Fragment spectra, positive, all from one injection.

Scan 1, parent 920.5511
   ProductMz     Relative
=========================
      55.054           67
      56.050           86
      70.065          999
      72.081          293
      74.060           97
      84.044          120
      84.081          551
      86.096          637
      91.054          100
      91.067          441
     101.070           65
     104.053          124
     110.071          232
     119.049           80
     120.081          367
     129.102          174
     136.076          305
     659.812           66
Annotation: Small ions: 136.076 C8H10NO+, 110.071 C5H8N3+, 101.070 C4H9N2O+, 91.054 C7H7+, 86.096 C5H12N+, 84.081 C5H10N+, 84.044 C4H6NO+, 74.060 C3H8NO+, 72.081 C4H10N+, 70.065 C4H8N+, 56.050 C3H6N+, 55.054 C4H7+. Often a marker: 136.076 (tyrosine immonium), 110.071 (histidine immonium), 86.096 (leucine or isoleucine immonium); isomers are possible. No formula scored well. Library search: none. Elutes at 5.5 min.

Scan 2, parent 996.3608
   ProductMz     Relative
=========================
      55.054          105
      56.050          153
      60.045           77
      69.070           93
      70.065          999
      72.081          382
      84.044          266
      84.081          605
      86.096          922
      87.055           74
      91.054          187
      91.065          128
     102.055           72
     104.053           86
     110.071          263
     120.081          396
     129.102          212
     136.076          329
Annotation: Small ions: 136.076 C8H10NO+, 110.071 C5H8N3+, 102.055 C4H8NO2+, 91.054 C7H7+, 87.055 C3H7N2O+, 86.096 C5H12N+, 84.081 C5H10N+, 84.044 C4H6NO+, 72.081 C4H10N+, 70.065 C4H8N+, 69.070 C5H9+, 60.045 C2H6NO+, 56.050 C3H6N+, 55.054 C4H7+. Often a marker: 136.076 (tyrosine immonium), 110.071 (histidine immonium), 91.054 (benzyl or tropylium); isomers are possible. No formula scored well. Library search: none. Elutes at 5.6 min.

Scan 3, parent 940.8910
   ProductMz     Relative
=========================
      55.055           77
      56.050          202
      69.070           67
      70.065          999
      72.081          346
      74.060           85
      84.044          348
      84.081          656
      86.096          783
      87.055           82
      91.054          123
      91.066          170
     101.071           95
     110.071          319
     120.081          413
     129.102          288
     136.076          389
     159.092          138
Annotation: Small ions: 159.092 C10H11N2+, 136.076 C8H10NO+, 110.071 C5H8N3+, 101.071 C4H9N2O+, 91.054 C7H7+, 87.055 C3H7N2O+, 86.096 C5H12N+, 84.081 C5H10N+, 84.044 C4H6NO+, 74.060 C3H8NO+, 72.081 C4H10N+, 70.065 C4H8N+, 69.070 C5H9+, 56.050 C3H6N+, 55.055 C4H7+. Often a marker: 136.076 (tyrosine immonium), 110.071 (histidine immonium), 86.096 (leucine or isoleucine immonium); isomers are possible. No formula scored well. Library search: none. Elutes at 5.6 min.

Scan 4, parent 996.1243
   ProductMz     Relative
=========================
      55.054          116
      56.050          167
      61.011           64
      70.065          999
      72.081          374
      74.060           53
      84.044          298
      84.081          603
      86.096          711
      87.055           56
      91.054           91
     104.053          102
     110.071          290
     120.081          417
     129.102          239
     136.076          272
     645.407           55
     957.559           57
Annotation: Small ions: 136.076 C8H10NO+, 110.071 C5H8N3+, 91.054 C7H7+, 87.055 C3H7N2O+, 86.096 C5H12N+, 84.081 C5H10N+, 84.044 C4H6NO+, 74.060 C3H8NO+, 72.081 C4H10N+, 70.065 C4H8N+, 56.050 C3H6N+, 55.054 C4H7+. Often a marker: 136.076 (tyrosine immonium), 110.071 (histidine immonium), 86.096 (leucine or isoleucine immonium); isomers are possible. No formula scored well. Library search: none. Elutes at 5.7 min.

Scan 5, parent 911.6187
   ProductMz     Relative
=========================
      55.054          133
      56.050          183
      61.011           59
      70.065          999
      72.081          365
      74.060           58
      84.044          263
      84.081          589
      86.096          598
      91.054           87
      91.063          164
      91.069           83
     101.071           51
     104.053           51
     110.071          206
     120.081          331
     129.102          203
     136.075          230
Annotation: Small ions: 136.075 C8H10NO+, 110.071 C5H8N3+, 101.071 C4H9N2O+, 91.054 C7H7+, 86.096 C5H12N+, 84.081 C5H10N+, 84.044 C4H6NO+, 74.060 C3H8NO+, 72.081 C4H10N+, 70.065 C4H8N+, 56.050 C3H6N+, 55.054 C4H7+. Often a marker: 136.075 (tyrosine immonium), 110.071 (histidine immonium), 86.096 (leucine or isoleucine immonium); isomers are possible. No formula scored well. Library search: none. Elutes at 5.6 min.

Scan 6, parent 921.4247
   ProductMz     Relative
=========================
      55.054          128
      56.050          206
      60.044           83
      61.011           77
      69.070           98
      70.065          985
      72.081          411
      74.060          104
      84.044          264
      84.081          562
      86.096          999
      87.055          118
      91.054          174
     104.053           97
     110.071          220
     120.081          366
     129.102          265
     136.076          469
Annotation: Small ions: 136.076 C8H10NO+, 110.071 C5H8N3+, 91.054 C7H7+, 87.055 C3H7N2O+, 86.096 C5H12N+, 84.081 C5H10N+, 84.044 C4H6NO+, 74.060 C3H8NO+, 72.081 C4H10N+, 70.065 C4H8N+, 69.070 C5H9+, 60.044 C2H6NO+, 56.050 C3H6N+, 55.054 C4H7+. Often a marker: 136.076 (tyrosine immonium), 110.071 (histidine immonium), 91.054 (benzyl or tropylium); isomers are possible. No formula scored well. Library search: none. Elutes at 5.6 min.

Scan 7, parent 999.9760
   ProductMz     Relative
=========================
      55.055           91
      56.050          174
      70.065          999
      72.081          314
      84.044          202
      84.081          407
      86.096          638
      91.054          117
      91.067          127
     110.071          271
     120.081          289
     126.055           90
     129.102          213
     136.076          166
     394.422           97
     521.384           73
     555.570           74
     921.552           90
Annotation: Small ions: 136.076 C8H10NO+, 126.055 C6H8NO2+, 110.071 C5H8N3+, 91.054 C7H7+, 86.096 C5H12N+, 84.081 C5H10N+, 84.044 C4H6NO+, 72.081 C4H10N+, 70.065 C4H8N+, 56.050 C3H6N+, 55.055 C4H7+. Often a marker: 136.076 (tyrosine immonium), 110.071 (histidine immonium), 86.096 (leucine or isoleucine immonium); isomers are possible. No formula scored well. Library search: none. Elutes at 5.6 min.

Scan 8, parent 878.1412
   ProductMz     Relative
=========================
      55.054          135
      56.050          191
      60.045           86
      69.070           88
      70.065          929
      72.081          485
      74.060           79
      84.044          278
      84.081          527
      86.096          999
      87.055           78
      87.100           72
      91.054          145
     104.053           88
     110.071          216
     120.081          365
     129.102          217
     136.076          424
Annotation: Small ions: 136.076 C8H10NO+, 110.071 C5H8N3+, 91.054 C7H7+, 87.055 C3H7N2O+, 86.096 C5H12N+, 84.081 C5H10N+, 84.044 C4H6NO+, 74.060 C3H8NO+, 72.081 C4H10N+, 70.065 C4H8N+, 69.070 C5H9+, 60.045 C2H6NO+, 56.050 C3H6N+, 55.054 C4H7+. Often a marker: 136.076 (tyrosine immonium), 110.071 (histidine immonium), 86.096 (leucine or isoleucine immonium); isomers are possible. No formula scored well. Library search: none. Elutes at 5.6 min.

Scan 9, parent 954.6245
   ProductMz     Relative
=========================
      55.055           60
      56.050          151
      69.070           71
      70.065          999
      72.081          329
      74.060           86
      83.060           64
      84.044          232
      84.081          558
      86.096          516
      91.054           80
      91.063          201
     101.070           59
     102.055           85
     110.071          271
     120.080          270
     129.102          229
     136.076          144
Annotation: Small ions: 136.076 C8H10NO+, 110.071 C5H8N3+, 102.055 C4H8NO2+, 101.070 C4H9N2O+, 91.054 C7H7+, 86.096 C5H12N+, 84.081 C5H10N+, 84.044 C4H6NO+, 83.060 C4H7N2+, 74.060 C3H8NO+, 72.081 C4H10N+, 70.065 C4H8N+, 69.070 C5H9+, 56.050 C3H6N+, 55.055 C4H7+. Often a marker: 110.071 (histidine immonium), 86.096 (leucine or isoleucine immonium), 84.081 (lysine or pipecolate immonium); isomers are possible. No formula scored well. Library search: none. Elutes at 5.7 min.

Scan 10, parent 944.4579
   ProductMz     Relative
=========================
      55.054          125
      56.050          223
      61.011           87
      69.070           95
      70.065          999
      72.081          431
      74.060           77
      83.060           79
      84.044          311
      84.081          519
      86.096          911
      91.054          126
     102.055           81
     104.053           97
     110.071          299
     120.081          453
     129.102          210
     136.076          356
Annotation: Small ions: 136.076 C8H10NO+, 110.071 C5H8N3+, 102.055 C4H8NO2+, 91.054 C7H7+, 86.096 C5H12N+, 84.081 C5H10N+, 84.044 C4H6NO+, 83.060 C4H7N2+, 74.060 C3H8NO+, 72.081 C4H10N+, 70.065 C4H8N+, 69.070 C5H9+, 56.050 C3H6N+, 55.054 C4H7+. Often a marker: 136.076 (tyrosine immonium), 110.071 (histidine immonium), 86.096 (leucine or isoleucine immonium); isomers are possible. No formula scored well. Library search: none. Elutes at 5.6 min.

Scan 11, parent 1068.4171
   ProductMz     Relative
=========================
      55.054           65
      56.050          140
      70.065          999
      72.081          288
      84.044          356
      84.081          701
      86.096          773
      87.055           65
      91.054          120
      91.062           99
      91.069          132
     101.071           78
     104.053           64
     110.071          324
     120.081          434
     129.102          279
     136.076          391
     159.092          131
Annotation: Small ions: 159.092 C10H11N2+, 136.076 C8H10NO+, 110.071 C5H8N3+, 101.071 C4H9N2O+, 91.054 C7H7+, 87.055 C3H7N2O+, 86.096 C5H12N+, 84.081 C5H10N+, 84.044 C4H6NO+, 72.081 C4H10N+, 70.065 C4H8N+, 56.050 C3H6N+, 55.054 C4H7+. Often a marker: 136.076 (tyrosine immonium), 110.071 (histidine immonium), 86.096 (leucine or isoleucine immonium); isomers are possible. No formula scored well. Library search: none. Elutes at 5.6 min.

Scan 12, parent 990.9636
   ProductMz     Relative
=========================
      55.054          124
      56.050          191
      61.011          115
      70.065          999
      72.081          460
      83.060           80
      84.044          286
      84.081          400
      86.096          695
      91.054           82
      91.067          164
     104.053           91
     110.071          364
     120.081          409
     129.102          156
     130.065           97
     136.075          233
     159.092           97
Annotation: Small ions: 159.092 C10H11N2+, 136.075 C8H10NO+, 130.065 C9H8N+, 110.071 C5H8N3+, 91.054 C7H7+, 86.096 C5H12N+, 84.081 C5H10N+, 84.044 C4H6NO+, 83.060 C4H7N2+, 72.081 C4H10N+, 70.065 C4H8N+, 56.050 C3H6N+, 55.054 C4H7+. Often a marker: 136.075 (tyrosine immonium), 110.071 (histidine immonium), 86.096 (leucine or isoleucine immonium); isomers are possible. No formula scored well. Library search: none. Elutes at 5.6 min.

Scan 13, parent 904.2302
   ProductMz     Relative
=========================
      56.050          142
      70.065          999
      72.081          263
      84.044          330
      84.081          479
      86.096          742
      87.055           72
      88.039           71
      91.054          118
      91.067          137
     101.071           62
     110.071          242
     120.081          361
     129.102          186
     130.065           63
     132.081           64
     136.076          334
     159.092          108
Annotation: Small ions: 159.092 C10H11N2+, 136.076 C8H10NO+, 132.081 C9H10N+, 130.065 C9H8N+, 110.071 C5H8N3+, 101.071 C4H9N2O+, 91.054 C7H7+, 88.039 C3H6NO2+, 87.055 C3H7N2O+, 86.096 C5H12N+, 84.081 C5H10N+, 84.044 C4H6NO+, 72.081 C4H10N+, 70.065 C4H8N+, 56.050 C3H6N+. Often a marker: 136.076 (tyrosine immonium), 110.071 (histidine immonium), 86.096 (leucine or isoleucine immonium); isomers are possible. No formula scored well. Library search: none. Elutes at 6.0 min.

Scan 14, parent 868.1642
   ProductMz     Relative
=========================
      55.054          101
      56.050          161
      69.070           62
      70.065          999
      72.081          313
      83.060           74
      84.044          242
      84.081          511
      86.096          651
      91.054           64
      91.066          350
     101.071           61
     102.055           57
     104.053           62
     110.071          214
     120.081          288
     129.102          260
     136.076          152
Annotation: Small ions: 136.076 C8H10NO+, 110.071 C5H8N3+, 102.055 C4H8NO2+, 101.071 C4H9N2O+, 91.054 C7H7+, 86.096 C5H12N+, 84.081 C5H10N+, 84.044 C4H6NO+, 83.060 C4H7N2+, 72.081 C4H10N+, 70.065 C4H8N+, 69.070 C5H9+, 56.050 C3H6N+, 55.054 C4H7+. Often a marker: 136.076 (tyrosine immonium), 110.071 (histidine immonium), 86.096 (leucine or isoleucine immonium); isomers are possible. No formula scored well. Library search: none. Elutes at 5.6 min.

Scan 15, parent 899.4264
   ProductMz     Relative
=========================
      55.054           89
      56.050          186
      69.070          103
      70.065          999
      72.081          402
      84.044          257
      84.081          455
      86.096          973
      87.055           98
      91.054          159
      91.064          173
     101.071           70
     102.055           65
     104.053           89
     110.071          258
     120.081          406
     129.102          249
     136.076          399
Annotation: Small ions: 136.076 C8H10NO+, 110.071 C5H8N3+, 102.055 C4H8NO2+, 101.071 C4H9N2O+, 91.054 C7H7+, 87.055 C3H7N2O+, 86.096 C5H12N+, 84.081 C5H10N+, 84.044 C4H6NO+, 72.081 C4H10N+, 70.065 C4H8N+, 69.070 C5H9+, 56.050 C3H6N+, 55.054 C4H7+. Often a marker: 136.076 (tyrosine immonium), 110.071 (histidine immonium), 91.054 (benzyl or tropylium); isomers are possible. No formula scored well. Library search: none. Elutes at 5.7 min.

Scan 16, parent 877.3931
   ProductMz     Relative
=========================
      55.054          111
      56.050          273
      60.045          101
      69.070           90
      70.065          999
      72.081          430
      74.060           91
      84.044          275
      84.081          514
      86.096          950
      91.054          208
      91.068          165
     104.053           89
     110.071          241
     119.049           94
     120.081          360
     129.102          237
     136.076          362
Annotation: Small ions: 136.076 C8H10NO+, 110.071 C5H8N3+, 91.054 C7H7+, 86.096 C5H12N+, 84.081 C5H10N+, 84.044 C4H6NO+, 74.060 C3H8NO+, 72.081 C4H10N+, 70.065 C4H8N+, 69.070 C5H9+, 60.045 C2H6NO+, 56.050 C3H6N+, 55.054 C4H7+. Often a marker: 136.076 (tyrosine immonium), 110.071 (histidine immonium), 91.054 (benzyl or tropylium); isomers are possible. No formula scored well. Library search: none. Elutes at 5.6 min.

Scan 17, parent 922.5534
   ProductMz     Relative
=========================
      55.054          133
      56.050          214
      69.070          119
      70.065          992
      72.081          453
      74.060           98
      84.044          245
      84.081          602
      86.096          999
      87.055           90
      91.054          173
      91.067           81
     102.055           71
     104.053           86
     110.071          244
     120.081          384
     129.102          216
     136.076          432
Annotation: Small ions: 136.076 C8H10NO+, 110.071 C5H8N3+, 102.055 C4H8NO2+, 91.054 C7H7+, 87.055 C3H7N2O+, 86.096 C5H12N+, 84.081 C5H10N+, 84.044 C4H6NO+, 74.060 C3H8NO+, 72.081 C4H10N+, 70.065 C4H8N+, 69.070 C5H9+, 56.050 C3H6N+, 55.054 C4H7+. Often a marker: 136.076 (tyrosine immonium), 110.071 (histidine immonium), 91.054 (benzyl or tropylium); isomers are possible. No formula scored well. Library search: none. Elutes at 5.6 min.

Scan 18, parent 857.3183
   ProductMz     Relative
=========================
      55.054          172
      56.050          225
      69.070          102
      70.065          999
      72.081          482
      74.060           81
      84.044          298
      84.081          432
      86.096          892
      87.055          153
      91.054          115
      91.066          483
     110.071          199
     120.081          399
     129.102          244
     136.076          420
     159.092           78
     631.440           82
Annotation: Small ions: 159.092 C10H11N2+, 136.076 C8H10NO+, 110.071 C5H8N3+, 91.054 C7H7+, 87.055 C3H7N2O+, 86.096 C5H12N+, 84.081 C5H10N+, 84.044 C4H6NO+, 74.060 C3H8NO+, 72.081 C4H10N+, 70.065 C4H8N+, 69.070 C5H9+, 56.050 C3H6N+, 55.054 C4H7+. Often a marker: 136.076 (tyrosine immonium), 110.071 (histidine immonium), 86.096 (leucine or isoleucine immonium); isomers are possible. No formula scored well. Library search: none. Elutes at 5.6 min.

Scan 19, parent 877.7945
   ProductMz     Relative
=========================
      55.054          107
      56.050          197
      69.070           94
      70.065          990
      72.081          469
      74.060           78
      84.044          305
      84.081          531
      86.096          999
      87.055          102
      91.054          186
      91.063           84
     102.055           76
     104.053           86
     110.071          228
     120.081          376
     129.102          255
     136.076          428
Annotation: Small ions: 136.076 C8H10NO+, 110.071 C5H8N3+, 102.055 C4H8NO2+, 91.054 C7H7+, 87.055 C3H7N2O+, 86.096 C5H12N+, 84.081 C5H10N+, 84.044 C4H6NO+, 74.060 C3H8NO+, 72.081 C4H10N+, 70.065 C4H8N+, 69.070 C5H9+, 56.050 C3H6N+, 55.054 C4H7+. Often a marker: 136.076 (tyrosine immonium), 110.071 (histidine immonium), 91.054 (benzyl or tropylium); isomers are possible. No formula scored well. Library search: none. Elutes at 5.5 min.

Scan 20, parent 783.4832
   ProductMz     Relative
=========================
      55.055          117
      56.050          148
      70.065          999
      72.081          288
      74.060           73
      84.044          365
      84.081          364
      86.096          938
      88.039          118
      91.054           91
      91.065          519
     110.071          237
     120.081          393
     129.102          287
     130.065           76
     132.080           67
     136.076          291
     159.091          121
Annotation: Small ions: 159.091 C10H11N2+, 136.076 C8H10NO+, 132.080 C9H10N+, 130.065 C9H8N+, 110.071 C5H8N3+, 91.054 C7H7+, 88.039 C3H6NO2+, 86.096 C5H12N+, 84.081 C5H10N+, 84.044 C4H6NO+, 74.060 C3H8NO+, 72.081 C4H10N+, 70.065 C4H8N+, 56.050 C3H6N+, 55.055 C4H7+. Often a marker: 136.076 (tyrosine immonium), 110.071 (histidine immonium), 86.096 (leucine or isoleucine immonium); isomers are possible. No formula scored well. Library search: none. Elutes at 5.7 min.

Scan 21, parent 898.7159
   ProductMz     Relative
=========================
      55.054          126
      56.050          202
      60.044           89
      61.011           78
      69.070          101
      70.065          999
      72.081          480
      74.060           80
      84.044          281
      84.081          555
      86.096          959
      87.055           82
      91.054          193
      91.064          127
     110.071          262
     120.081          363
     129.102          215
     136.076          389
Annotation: Small ions: 136.076 C8H10NO+, 110.071 C5H8N3+, 91.054 C7H7+, 87.055 C3H7N2O+, 86.096 C5H12N+, 84.081 C5H10N+, 84.044 C4H6NO+, 74.060 C3H8NO+, 72.081 C4H10N+, 70.065 C4H8N+, 69.070 C5H9+, 60.044 C2H6NO+, 56.050 C3H6N+, 55.054 C4H7+. Often a marker: 136.076 (tyrosine immonium), 110.071 (histidine immonium), 91.054 (benzyl or tropylium); isomers are possible. No formula scored well. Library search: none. Elutes at 5.6 min.

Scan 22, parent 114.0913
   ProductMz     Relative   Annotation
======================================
      61.966           17
      62.037           17
      68.050           67 C4H6N+ (C2H6O lost)
      69.070           69 C5H9+ (CH3NO lost)
      70.017           23
      72.081           49 C4H10N+ (C2H2O lost)
      79.054           70 C6H7+ (H2O + NH3 lost)
      86.060           55 C4H8NO+ (C2H4 lost)
      91.064          139
      96.081           47 C6H10N+ (H2O lost)
      97.064           25 C6H9O+ (NH3 lost)
     101.128           21
     114.091          999 C6H12NO+ precursor
Annotation: Likely formula C6H11NO ([M+H]+, ion C6H12NO+). Elutes at 6.0 min.
Ranked candidates: Leucine, CC(C)CC(N)C(=O)O as [M+H-H2O]+ (0.10); Caprolactam, OC1=NCCCCC1 as [M+H]+ (0.09); Cyclohexanone oxime, ON=C1CCCCC1 as [M+H]+ (0.07); not listed (0.74)

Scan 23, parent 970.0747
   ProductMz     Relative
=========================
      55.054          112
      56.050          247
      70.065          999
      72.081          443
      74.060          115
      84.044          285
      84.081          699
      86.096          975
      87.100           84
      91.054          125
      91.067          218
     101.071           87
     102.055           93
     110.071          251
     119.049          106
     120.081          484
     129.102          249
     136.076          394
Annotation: Small ions: 136.076 C8H10NO+, 110.071 C5H8N3+, 102.055 C4H8NO2+, 101.071 C4H9N2O+, 91.054 C7H7+, 86.096 C5H12N+, 84.081 C5H10N+, 84.044 C4H6NO+, 74.060 C3H8NO+, 72.081 C4H10N+, 70.065 C4H8N+, 56.050 C3H6N+, 55.054 C4H7+. Often a marker: 136.076 (tyrosine immonium), 110.071 (histidine immonium), 86.096 (leucine or isoleucine immonium); isomers are possible. No formula scored well. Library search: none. Elutes at 5.6 min.

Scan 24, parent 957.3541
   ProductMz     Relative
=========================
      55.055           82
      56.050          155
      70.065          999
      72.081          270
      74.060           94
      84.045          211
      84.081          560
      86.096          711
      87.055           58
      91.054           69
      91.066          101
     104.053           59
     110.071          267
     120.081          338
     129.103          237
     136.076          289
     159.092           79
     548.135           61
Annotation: Small ions: 159.092 C10H11N2+, 136.076 C8H10NO+, 110.071 C5H8N3+, 91.054 C7H7+, 87.055 C3H7N2O+, 86.096 C5H12N+, 84.081 C5H10N+, 84.045 C4H6NO+, 74.060 C3H8NO+, 72.081 C4H10N+, 70.065 C4H8N+, 56.050 C3H6N+, 55.055 C4H7+. Often a marker: 136.076 (tyrosine immonium), 110.071 (histidine immonium), 86.096 (leucine or isoleucine immonium); isomers are possible. No formula scored well. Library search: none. Elutes at 5.7 min.

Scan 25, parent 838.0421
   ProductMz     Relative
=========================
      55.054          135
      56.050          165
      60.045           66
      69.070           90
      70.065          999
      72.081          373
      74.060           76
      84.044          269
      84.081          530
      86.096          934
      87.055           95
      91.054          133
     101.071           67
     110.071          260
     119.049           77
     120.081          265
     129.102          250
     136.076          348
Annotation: Small ions: 136.076 C8H10NO+, 110.071 C5H8N3+, 101.071 C4H9N2O+, 91.054 C7H7+, 87.055 C3H7N2O+, 86.096 C5H12N+, 84.081 C5H10N+, 84.044 C4H6NO+, 74.060 C3H8NO+, 72.081 C4H10N+, 70.065 C4H8N+, 69.070 C5H9+, 60.045 C2H6NO+, 56.050 C3H6N+, 55.054 C4H7+. Often a marker: 136.076 (tyrosine immonium), 110.071 (histidine immonium), 86.096 (leucine or isoleucine immonium); isomers are possible. No formula scored well. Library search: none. Elutes at 5.6 min.

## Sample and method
Sample origin: Mus musculus
MS platform: Q Exactive
Sample metadata: genotype: Baat knockout; material: liver; extract: 70% methanol
Data set: BAAT knockout mouse metabolome
